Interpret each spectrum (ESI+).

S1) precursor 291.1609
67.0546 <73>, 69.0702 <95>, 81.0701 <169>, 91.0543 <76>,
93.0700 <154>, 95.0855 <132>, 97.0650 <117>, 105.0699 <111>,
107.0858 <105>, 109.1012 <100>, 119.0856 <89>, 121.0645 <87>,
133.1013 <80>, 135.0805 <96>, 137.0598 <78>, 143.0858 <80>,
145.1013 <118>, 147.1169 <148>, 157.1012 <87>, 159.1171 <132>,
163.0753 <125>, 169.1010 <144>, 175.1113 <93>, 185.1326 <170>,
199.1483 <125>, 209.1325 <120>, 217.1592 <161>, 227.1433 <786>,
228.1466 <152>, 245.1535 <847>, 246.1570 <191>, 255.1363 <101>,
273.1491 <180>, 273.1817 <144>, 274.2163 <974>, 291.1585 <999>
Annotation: C17H23O4+; most likely C17H22O4 as [M+H]+. No structure assigned. Estimated probability 0.92. RT 3.3 min.

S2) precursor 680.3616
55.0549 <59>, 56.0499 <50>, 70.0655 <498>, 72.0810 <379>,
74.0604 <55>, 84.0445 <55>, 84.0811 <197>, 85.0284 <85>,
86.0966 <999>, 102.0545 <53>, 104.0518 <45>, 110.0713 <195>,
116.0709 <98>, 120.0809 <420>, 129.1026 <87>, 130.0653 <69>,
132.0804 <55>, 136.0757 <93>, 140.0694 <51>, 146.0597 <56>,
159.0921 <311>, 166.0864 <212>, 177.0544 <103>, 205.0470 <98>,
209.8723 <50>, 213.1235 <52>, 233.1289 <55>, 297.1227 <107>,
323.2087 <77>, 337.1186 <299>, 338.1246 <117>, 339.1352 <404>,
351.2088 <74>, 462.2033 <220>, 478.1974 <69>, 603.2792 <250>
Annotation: Small ions: 120.0809 C8H10N+, 86.0966 C5H12N+, 70.0655 C4H8N+. Possible markers: 120.0809 (phenylalanine immonium), 86.0966 (leucine or isoleucine immonium), 70.0655 (proline immonium). RT 3.4 min.

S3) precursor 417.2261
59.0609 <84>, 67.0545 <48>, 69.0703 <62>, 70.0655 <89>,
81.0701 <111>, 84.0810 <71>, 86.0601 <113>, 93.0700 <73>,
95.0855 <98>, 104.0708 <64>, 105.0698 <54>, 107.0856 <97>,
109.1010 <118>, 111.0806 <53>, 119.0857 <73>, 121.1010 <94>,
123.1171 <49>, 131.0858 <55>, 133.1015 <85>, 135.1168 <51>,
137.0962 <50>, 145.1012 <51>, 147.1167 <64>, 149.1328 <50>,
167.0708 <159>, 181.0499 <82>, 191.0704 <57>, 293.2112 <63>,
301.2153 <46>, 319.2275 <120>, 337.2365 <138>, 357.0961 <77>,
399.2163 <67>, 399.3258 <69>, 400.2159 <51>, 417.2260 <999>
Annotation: Precursor loses H2O to 399.2163. Small ions: 109.1010 C8H13+, 86.0601 C4H8NO+, 81.0701 C6H9+. RT 3.5 min.

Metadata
Organism or sample type: Mus musculus
Acquired on: Q Exactive
Preparation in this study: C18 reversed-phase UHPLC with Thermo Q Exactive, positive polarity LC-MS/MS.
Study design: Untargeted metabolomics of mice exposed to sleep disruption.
Treatment: sleep disruption (group not specified)
Method: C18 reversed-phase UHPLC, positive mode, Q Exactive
Strain: C57BL/6N
Data set: ONR MouseStudy
Repository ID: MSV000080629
